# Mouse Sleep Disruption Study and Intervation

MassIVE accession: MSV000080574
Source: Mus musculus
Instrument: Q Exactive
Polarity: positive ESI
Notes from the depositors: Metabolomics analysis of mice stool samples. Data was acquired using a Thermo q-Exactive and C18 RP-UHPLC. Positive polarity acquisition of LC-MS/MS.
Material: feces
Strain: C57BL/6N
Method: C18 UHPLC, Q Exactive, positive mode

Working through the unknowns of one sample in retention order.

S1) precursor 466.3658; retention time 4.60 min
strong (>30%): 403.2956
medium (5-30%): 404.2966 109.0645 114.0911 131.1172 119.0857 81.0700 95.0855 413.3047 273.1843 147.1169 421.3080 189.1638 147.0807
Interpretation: Ion formula probably C31H48NO2+. This ion alone may not settle the call.

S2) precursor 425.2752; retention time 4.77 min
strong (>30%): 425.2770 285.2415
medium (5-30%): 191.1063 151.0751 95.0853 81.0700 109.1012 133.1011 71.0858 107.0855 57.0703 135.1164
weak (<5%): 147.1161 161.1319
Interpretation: Small ions: 161.1319 C12H17+, 147.1161 C11H15+, 135.1164 C10H15+, 133.1011 C10H13+, 109.1012 C8H13+, 107.0855 C8H11+, 95.0853 C7H11+, 81.0700 C6H9+, 71.0858 C5H11+, 57.0703 C4H9+. Ranked ion formulas (unconfirmed): C20H41O9+ (100% of fragment height).

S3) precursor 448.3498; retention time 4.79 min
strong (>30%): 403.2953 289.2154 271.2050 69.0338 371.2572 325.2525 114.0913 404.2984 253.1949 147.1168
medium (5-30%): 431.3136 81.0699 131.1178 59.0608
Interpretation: Small ions: 147.1168 C11H15+, 81.0699 C6H9+, 59.0608 C2H7N2+.

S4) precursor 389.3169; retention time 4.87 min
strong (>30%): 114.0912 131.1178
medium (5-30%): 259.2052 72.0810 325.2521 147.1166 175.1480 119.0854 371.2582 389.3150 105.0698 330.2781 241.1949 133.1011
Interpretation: Small ions: 147.1166 C11H15+, 133.1011 C10H13+, 119.0854 C9H11+, 105.0698 C8H9+, 72.0810 C4H10N+. Ranked ion formulas (unconfirmed): C24H41N2O2+ (96% of fragment height).

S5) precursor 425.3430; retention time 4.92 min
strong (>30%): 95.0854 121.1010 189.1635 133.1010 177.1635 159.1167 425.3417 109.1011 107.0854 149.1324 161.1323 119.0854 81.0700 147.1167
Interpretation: Small ions: 161.1323 C12H17+, 159.1167 C12H15+, 149.1324 C11H17+, 147.1167 C11H15+, 133.1010 C10H13+, 121.1010 C9H13+, 119.0854 C9H11+, 109.1011 C8H13+, 107.0854 C8H11+, 95.0854 C7H11+, 81.0700 C6H9+.

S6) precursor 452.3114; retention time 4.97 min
strong (>30%): 104.1068 [C5H14NO+] 452.3133 [C22H47NO6P+ precursor] 86.0964 [C5H12N+]
medium (5-30%): 184.0731 [C5H15NO4P+] 357.2787 124.9996 [C2H6O4P+] 61.0400 181.0257 [C5H10O5P+] 240.0991 [C8H19NO5P+] 109.1011 [C8H13+] 60.0812 [C3H10N+] 81.0699 [C6H9+] 95.0853 [C7H11+] 140.0681
Interpretation: A weak lead: LPC O-14:1, C22H46NO6P, [M+H]+. (p = 0.56)

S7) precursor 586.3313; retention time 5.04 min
strong (>30%): 145.0607 252.2676 [C17H34N+]
medium (5-30%): 413.3008 [C20H46O6P+] 395.2892 [C20H44O5P+] 494.2870 [C23H45NO8P+ (C3H8O3 lost)] 286.0682 [C8H17NO8P+] 414.3034 95.0854 [C7H11+] 116.0342 [C4H6NO3+] 270.2784 [C17H36NO+] 81.0700 [C6H9+] 106.0499 [C3H8NO3+] 146.0640 140.0687
Interpretation: Ion formula probably C26H53NO11P+. This scan alone may not settle the call. (p = 0.53)

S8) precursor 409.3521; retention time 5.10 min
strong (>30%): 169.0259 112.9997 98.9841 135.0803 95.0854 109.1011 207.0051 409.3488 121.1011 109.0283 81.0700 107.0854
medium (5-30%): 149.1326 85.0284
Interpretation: Small ions: 149.1326 C11H17+, 121.1011 C9H13+, 109.1011 C8H13+, 107.0854 C8H11+, 95.0854 C7H11+, 85.0284 C4H5O2+, 81.0700 C6H9+.

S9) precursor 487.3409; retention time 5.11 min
strong (>30%): 177.0544 [C10H9O3+]
medium (5-30%): 145.0284 [C9H5O2+] 178.0580 104.1069 429.2375 149.0961 [C10H13O+] 487.3470 [C30H47O5+ precursor] 109.1011 [C8H13+] 264.2675 95.0854 [C7H11+] 81.0699 [C6H9+]
weak (<5%): 121.1009 [C9H13+] 107.0855 [C8H11+] 147.1164 [C11H15+]
Interpretation: C30H47O5+; most likely C30H46O5 as [M+H]+. No structure assigned. (p = 0.84)

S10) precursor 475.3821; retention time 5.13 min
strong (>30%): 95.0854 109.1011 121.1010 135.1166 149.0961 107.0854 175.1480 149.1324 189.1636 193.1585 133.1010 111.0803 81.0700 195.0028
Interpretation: Small ions: 149.1324 C11H17+, 135.1166 C10H15+, 133.1010 C10H13+, 121.1010 C9H13+, 109.1011 C8H13+, 107.0854 C8H11+, 95.0854 C7H11+, 81.0700 C6H9+. Ranked ion formulas (unconfirmed): C27H55O4S+ (96% of fragment height).
